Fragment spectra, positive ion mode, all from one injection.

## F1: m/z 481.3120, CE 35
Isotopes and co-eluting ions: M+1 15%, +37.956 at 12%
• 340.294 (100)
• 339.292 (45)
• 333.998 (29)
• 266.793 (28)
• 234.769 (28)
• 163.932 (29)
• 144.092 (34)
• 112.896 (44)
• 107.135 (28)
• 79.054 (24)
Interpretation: The ion is C23H47NO7P+. The selected precursor is its M+1 isotope peak. tR 1.5 min.

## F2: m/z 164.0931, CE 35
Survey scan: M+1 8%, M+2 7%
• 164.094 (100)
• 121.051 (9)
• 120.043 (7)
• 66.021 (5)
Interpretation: [M+H]+ of C7H9N5; a weak lead is 6-dimethylaminopurine, CN(C)c1ncnc2nc[nH]c12 or something close to it. tR 1.6 min.
Assigned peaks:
164.094: precursor
121.051: C5H5N4+
120.043: C5H4N4+•
66.021: C3H2N2+•
Structure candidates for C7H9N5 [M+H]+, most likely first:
6-dimethylaminopurine, CN(C)c1ncnc2nc[nH]c12 49%
N,N-dimethylpurin-4-amine, CN(C)C12N=CN=CC1=NC=N2 3%
something else 48%

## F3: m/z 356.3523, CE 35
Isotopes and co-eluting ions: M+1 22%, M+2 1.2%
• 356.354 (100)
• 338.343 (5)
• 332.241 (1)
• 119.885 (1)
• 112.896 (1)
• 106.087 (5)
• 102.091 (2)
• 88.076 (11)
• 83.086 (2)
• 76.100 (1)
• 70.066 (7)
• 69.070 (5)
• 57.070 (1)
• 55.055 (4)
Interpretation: [M+H]+ of C22H45NO2; probably n-oleyldiethanolamine, CCCCCCCCC=CCCCCCCCCN(CCO)CCO or a near isomer. tR 1.6 min.
Assigned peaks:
356.354: precursor
338.343: C22H44NO+
106.087: C4H12NO2+
102.091: C5H12NO+
88.076: C4H10NO+
83.086: C6H11+
70.066: C4H8N+
69.070: C5H9+
57.070: C4H9+
55.055: C4H7+
Structure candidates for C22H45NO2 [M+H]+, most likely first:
n-oleyldiethanolamine, CCCCCCCCC=CCCCCCCCCN(CCO)CCO 71%
something else 29%

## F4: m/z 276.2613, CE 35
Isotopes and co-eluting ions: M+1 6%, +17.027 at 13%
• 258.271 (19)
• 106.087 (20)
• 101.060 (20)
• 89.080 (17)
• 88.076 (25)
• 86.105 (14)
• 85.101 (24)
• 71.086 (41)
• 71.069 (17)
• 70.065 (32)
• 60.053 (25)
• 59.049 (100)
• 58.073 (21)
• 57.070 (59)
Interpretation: Not annotated. tR 1.6 min.

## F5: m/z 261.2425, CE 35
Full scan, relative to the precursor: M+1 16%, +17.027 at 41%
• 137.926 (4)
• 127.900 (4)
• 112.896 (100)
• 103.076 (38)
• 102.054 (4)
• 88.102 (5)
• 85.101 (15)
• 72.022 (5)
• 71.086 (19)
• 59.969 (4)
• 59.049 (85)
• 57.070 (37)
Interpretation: Ion C15H33O3+, likely [M+H]+ of C15H32O3; structure open. tR 1.7 min.
Assigned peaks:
103.076: C5H11O2+
85.101: C6H13+
71.086: C5H11+
59.049: C3H7O+
57.070: C4H9+
Structure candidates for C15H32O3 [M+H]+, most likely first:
1-[2-(2-methoxyethoxy)ethoxy]decane, CCCCCCCCCCOCCOCCOC 45%
something else 55%

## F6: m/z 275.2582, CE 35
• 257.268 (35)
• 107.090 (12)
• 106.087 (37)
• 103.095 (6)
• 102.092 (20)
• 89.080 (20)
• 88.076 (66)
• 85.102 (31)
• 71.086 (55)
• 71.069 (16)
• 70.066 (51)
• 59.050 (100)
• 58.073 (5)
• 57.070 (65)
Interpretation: Unassigned. The spectrum may be mixed. tR 1.6 min.

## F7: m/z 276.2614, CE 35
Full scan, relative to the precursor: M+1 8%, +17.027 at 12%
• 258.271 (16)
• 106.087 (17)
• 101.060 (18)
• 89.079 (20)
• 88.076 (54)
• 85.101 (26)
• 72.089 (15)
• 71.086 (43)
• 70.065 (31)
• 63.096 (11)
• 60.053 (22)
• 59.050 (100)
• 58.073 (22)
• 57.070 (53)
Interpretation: No annotation. tR 1.5 min.

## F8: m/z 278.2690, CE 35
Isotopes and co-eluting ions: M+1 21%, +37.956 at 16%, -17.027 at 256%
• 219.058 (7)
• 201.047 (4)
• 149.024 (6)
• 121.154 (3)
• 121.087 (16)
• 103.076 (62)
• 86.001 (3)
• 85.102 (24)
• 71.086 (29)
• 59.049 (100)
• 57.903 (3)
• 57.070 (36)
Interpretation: [M+NH4]+ of C15H32O3; a weak lead is 1-[2-(2-methoxyethoxy)ethoxy]decane, CCCCCCCCCCOCCOCCOC or something close to it. tR 1.6 min.
Assigned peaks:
121.087: C5H13O3+
103.076: C5H11O2+
85.102: C6H13+
71.086: C5H11+
59.049: C3H7O+
57.070: C4H9+
Structure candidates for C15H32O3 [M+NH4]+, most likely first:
1-[2-(2-methoxyethoxy)ethoxy]decane, CCCCCCCCCCOCCOCCOC 52%
2-(1-decoxypropan-2-yloxy)ethanol, CCCCCCCCCCOCC(C)OCCO 4%
something else 44%

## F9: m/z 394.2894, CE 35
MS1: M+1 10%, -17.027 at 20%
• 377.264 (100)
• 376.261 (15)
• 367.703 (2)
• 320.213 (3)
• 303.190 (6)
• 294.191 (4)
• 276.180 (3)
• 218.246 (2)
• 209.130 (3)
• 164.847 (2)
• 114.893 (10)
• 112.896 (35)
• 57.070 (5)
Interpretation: Ion formula probably C21H37N4O3+. The selected precursor is its M+1 isotope peak. tR 1.6 min.

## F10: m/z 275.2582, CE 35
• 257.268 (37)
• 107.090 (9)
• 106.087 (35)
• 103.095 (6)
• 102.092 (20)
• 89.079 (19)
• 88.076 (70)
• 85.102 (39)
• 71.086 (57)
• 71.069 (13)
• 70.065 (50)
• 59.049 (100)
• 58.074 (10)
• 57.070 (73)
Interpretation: Not annotated. The spectrum may be mixed. tR 1.6 min.

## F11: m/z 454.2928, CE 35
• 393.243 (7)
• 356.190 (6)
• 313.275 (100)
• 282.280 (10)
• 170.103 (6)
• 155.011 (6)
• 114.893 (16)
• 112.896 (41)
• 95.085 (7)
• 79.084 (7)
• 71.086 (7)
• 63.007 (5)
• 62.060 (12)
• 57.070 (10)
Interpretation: Likely the lipid PE O-16:0 (C21H44NO7P, [M+H]+). The spectrum may be mixed. tR 1.5 min.
Assigned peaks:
393.243: C19H38O6P+
313.275: C19H37O3+
282.280: C18H36NO+
155.011: C3H8O5P+
95.085: C7H11+
71.086: C5H11+
63.007: CH3O3+
62.060: C2H8NO+
57.070: C4H9+

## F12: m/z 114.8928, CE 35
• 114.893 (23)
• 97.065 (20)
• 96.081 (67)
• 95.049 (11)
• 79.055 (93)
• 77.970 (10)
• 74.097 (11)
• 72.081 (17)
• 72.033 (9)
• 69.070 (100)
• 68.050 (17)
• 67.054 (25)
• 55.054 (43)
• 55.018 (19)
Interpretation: Unknown. tR 1.7 min.

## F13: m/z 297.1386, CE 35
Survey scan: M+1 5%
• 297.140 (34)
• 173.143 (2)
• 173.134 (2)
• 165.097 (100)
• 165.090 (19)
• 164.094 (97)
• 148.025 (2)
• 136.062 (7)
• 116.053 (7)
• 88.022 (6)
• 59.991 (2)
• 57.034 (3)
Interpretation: Ion C12H18N5O4+, likely [M+H]+ of C12H17N5O4; structure open. The selected precursor is its M+1 isotope peak. tR 1.6 min.

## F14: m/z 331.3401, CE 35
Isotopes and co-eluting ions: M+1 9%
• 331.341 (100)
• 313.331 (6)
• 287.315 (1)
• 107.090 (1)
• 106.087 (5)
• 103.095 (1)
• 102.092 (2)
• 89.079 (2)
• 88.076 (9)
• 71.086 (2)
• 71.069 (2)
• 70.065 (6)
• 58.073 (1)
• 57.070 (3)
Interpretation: The ion is C20H44NO2+. The selected precursor is its M+1 isotope peak. tR 1.7 min.

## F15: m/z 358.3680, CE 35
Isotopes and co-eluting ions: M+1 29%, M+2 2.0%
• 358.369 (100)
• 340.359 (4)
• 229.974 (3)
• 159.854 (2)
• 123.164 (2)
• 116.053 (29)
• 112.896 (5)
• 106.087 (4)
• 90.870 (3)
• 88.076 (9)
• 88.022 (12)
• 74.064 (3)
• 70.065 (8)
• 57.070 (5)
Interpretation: The ion is C22H48NO2+. tR 1.5 min.

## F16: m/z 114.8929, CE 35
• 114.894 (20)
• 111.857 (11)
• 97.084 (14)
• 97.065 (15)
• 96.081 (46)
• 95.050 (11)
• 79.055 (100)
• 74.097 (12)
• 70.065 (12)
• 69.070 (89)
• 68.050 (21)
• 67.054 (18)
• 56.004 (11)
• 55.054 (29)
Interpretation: Unassigned. tR 1.5 min.

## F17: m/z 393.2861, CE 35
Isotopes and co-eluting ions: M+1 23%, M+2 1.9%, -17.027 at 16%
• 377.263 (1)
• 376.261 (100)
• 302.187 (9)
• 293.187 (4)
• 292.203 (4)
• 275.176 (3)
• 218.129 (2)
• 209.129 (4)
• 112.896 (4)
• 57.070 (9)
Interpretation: [M+NH4]+ of C21H33N3O3; a weak lead is CC(C)(C)C(=O)Nc1cc(NC(=O)C(C)(C)C)cc(NC(=O)C(C)(C)C)c1 or something close to it. tR 1.5 min.
Assigned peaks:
376.261: C21H34N3O3+
293.187: C16H25N2O3+
209.129: C11H17N2O2+
57.070: C4H9+
Structure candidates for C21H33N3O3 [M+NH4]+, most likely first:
CC(C)(C)C(=O)Nc1cc(NC(=O)C(C)(C)C)cc(NC(=O)C(C)(C)C)c1 36%
something else 64%

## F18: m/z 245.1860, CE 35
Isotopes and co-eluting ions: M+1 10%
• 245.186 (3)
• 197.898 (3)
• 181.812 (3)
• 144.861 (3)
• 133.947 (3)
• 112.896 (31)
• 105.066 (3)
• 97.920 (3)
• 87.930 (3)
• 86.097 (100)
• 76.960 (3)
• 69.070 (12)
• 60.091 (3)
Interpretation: Ion C12H25N2O3+, likely [M+H]+ of C12H24N2O3; structure open. Class: Carboxylic acids and derivatives. tR 1.6 min.
Assigned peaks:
245.186: precursor
86.097: C5H12N+
69.070: C5H9+
Structure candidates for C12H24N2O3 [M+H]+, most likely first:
Isoleucylisoleucine, CCC(C)C(N)C(=O)NC(C(=O)O)C(C)CC 8%
H-Leu-Ile-OH, CCC(C)C(NC(=O)C(N)CC(C)C)C(=O)O 7%
Leucylleucine, CC(C)CC(N)C(=O)NC(CC(C)C)C(=O)O 5%
H-Ile-Leu-OH, CCC(C)C(N)C(=O)NC(CC(C)C)C(=O)O 5%
something else 75%

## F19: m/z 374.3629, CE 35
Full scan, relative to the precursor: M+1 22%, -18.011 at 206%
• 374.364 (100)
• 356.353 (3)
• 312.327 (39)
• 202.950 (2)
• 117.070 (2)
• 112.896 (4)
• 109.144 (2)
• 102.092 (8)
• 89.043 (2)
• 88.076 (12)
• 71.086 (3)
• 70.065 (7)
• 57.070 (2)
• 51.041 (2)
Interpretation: [M+H]+ of C22H47NO3; a weak lead is 2-[hexadecyl-[2-(2-hydroxyethoxy)ethyl]amino]ethanol, CCCCCCCCCCCCCCCCN(CCO)CCOCCO or something close to it. tR 1.6 min.
Assigned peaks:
374.364: precursor
356.353: C22H46NO2+
312.327: C20H42NO+
102.092: C5H12NO+
88.076: C4H10NO+
71.086: C5H11+
70.065: C4H8N+
57.070: C4H9+
Structure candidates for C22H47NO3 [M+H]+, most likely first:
2-[hexadecyl-[2-(2-hydroxyethoxy)ethyl]amino]ethanol, CCCCCCCCCCCCCCCCN(CCO)CCOCCO 60%
something else 40%

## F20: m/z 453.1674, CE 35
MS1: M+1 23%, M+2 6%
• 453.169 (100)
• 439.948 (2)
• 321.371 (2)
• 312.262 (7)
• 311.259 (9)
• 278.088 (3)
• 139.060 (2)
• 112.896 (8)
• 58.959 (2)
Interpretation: Ion formula probably C24H30KO6+. Another ion of the same compound would help confirm this. tR 1.7 min.

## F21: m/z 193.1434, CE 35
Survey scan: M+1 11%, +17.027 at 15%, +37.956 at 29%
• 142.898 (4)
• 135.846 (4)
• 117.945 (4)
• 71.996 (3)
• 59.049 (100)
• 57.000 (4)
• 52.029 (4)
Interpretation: Ion formula probably C9H21O4+. tR 1.6 min.
Assigned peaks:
59.049: C3H7O+

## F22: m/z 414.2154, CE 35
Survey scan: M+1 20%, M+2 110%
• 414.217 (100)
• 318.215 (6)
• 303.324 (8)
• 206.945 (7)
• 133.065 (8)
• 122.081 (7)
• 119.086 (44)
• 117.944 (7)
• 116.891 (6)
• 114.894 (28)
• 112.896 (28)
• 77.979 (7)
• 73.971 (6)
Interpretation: Ion formula probably C21H33KN3O3+. Another ion of the same compound would help confirm this. tR 1.6 min.

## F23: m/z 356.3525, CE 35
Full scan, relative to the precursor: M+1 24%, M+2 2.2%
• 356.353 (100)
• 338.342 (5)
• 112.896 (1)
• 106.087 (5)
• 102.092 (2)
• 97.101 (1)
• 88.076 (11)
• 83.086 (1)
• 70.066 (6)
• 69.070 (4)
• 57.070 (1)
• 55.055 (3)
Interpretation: [M+H]+ of C22H45NO2; probably n-oleyldiethanolamine, CCCCCCCCC=CCCCCCCCCN(CCO)CCO or a near isomer. tR 1.7 min.
Assigned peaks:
356.353: precursor
338.342: C22H44NO+
106.087: C4H12NO2+
102.092: C5H12NO+
97.101: C7H13+
88.076: C4H10NO+
83.086: C6H11+
70.066: C4H8N+
69.070: C5H9+
57.070: C4H9+
55.055: C4H7+
Structure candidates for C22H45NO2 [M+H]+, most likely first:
n-oleyldiethanolamine, CCCCCCCCC=CCCCCCCCCN(CCO)CCO 72%
something else 28%

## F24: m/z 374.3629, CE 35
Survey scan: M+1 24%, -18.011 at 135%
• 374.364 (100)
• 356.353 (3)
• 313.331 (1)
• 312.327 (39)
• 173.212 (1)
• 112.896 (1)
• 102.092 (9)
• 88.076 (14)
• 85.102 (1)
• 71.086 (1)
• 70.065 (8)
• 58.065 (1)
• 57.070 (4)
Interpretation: [M+H]+ of C22H47NO3; a weak lead is 2-[hexadecyl-[2-(2-hydroxyethoxy)ethyl]amino]ethanol, CCCCCCCCCCCCCCCCN(CCO)CCOCCO or something close to it. tR 1.7 min.
Assigned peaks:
374.364: precursor
356.353: C22H46NO2+
312.327: C20H42NO+
102.092: C5H12NO+
88.076: C4H10NO+
70.065: C4H8N+
57.070: C4H9+
Structure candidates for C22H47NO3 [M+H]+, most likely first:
2-[hexadecyl-[2-(2-hydroxyethoxy)ethyl]amino]ethanol, CCCCCCCCCCCCCCCCN(CCO)CCOCCO 62%
something else 38%

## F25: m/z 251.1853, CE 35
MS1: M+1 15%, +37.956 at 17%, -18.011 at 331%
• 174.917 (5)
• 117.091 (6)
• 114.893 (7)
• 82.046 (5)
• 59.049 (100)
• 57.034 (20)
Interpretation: [M+H]+ of C12H26O5; a weak lead is Tetrapropylene glycol, CC(O)COC(C)COC(C)COC(C)CO or something close to it. Class: Organooxygen compounds. tR 1.6 min.
Assigned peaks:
117.091: C6H13O2+
59.049: C3H7O+
57.034: C3H5O+
Structure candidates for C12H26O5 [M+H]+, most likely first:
Tetrapropylene glycol, CC(O)COC(C)COC(C)COC(C)CO 38%
CC(O)COCC(C)OC(C)COCC(C)O 7%
1-[2-[2-(2-hydroxypropoxy)propoxy]propoxy]propan-2-ol, CC(O)COCC(C)OCC(C)OCC(C)O 6%
3-[3-[3-(3-hydroxypropoxy)propoxy]propoxy]propan-1-ol, OCCCOCCCOCCCOCCCO 4%
something else 45%

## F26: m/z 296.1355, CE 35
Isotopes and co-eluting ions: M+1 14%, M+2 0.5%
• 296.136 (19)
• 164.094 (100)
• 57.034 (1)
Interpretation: Ion formula probably C12H18N5O4+. This scan alone may not settle the call. tR 1.7 min.
Assigned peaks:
296.136: precursor
164.094: C7H10N5+
Structure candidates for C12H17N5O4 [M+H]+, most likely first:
N6,N6-Dimethyladenosine, CN(C)c1ncnc2c1ncn2C1OC(CO)C(O)C1O 38%
n6-ethyladenosine, CCNc1ncnc2c1ncn2C1OC(CO)C(O)C1O 3%
something else 59%

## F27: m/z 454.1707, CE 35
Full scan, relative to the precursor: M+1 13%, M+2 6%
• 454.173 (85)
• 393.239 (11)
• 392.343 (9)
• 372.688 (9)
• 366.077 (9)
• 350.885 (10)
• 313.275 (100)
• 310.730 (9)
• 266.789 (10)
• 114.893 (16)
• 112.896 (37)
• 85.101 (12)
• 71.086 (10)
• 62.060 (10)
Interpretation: Unknown. tR 1.6 min.

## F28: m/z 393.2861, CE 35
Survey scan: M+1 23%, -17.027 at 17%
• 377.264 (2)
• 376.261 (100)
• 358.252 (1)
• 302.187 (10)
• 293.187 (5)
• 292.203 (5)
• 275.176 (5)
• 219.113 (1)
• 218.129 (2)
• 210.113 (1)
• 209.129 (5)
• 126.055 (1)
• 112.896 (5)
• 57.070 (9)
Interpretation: [M+NH4]+ of C21H33N3O3; best candidate, uncertain: CC(C)(C)C(=O)Nc1cc(NC(=O)C(C)(C)C)cc(NC(=O)C(C)(C)C)c1. tR 1.7 min.
Assigned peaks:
376.261: C21H34N3O3+
293.187: C16H25N2O3+
292.203: C16H26N3O2+
275.176: C16H23N2O2+
209.129: C11H17N2O2+
57.070: C4H9+
Structure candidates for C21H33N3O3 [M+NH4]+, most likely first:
CC(C)(C)C(=O)Nc1cc(NC(=O)C(C)(C)C)cc(NC(=O)C(C)(C)C)c1 65%
N-[3,5-bis(2-methylbutanoylamino)phenyl]-2-methylbutanamide, CCC(C)C(=O)Nc1cc(NC(=O)C(C)CC)cc(NC(=O)C(C)CC)c1 5%
something else 30%

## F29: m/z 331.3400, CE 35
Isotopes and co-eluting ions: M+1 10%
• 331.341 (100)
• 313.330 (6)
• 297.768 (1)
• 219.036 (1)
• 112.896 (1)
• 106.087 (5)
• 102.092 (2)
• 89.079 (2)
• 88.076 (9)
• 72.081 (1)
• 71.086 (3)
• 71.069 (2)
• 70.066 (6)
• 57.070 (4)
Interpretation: The ion is C20H44NO2+. The selected precursor is its M+1 isotope peak. tR 1.6 min.

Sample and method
Organism or sample type: Vibrio cholerae
Mass spectrometer: Thermo Fusion Orbitrap
Method: hilic pos
Strain: N16961 background
Material: bacterial cells
Dataset: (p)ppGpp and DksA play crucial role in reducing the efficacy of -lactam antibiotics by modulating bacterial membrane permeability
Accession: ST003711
